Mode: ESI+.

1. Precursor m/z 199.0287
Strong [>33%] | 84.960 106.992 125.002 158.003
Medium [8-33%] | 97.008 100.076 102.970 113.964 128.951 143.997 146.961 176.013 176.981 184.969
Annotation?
Reads as calcium adduct ion (CaC8H7N4+). (p = 0.72). Observed at 0.7 min.

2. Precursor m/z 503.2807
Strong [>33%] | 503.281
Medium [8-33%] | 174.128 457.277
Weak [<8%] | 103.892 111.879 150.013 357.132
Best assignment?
Tentative composition C23H44NaO10+. Another ion of the same compound would help confirm this. Observed at 9.8 min.

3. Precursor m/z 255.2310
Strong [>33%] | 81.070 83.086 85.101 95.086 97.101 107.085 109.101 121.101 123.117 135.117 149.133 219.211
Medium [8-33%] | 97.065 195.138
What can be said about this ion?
Losses from the precursor: 2 H2O to 219.211. Observed at 10.2 min.

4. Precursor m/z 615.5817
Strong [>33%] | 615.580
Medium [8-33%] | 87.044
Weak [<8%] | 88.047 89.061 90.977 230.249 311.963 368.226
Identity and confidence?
Candidate ion formulas, none certain: C40H75N2O2+, score 0.36. Observed at 10.5 min.

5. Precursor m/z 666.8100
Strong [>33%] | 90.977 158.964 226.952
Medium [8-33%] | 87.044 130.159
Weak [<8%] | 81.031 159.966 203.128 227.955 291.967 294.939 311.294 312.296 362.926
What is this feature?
Likely inorganic or metal-containing ion. (p = 0.80). Observed at 11.5 min.

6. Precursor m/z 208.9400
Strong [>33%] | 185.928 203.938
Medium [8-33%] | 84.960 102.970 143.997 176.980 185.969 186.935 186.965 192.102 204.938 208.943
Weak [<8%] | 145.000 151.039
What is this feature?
Likely inorganic or metal-containing ion. (p = 0.80). Observed at 13.6 min.

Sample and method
MS platform: Q Exactive
Study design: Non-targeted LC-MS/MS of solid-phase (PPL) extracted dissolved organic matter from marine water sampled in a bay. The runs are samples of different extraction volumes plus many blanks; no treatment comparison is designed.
Sample metadata: method: positive mode; run type: blank
Title: Marine DOM Hawaii K-Bay Survey
Accession: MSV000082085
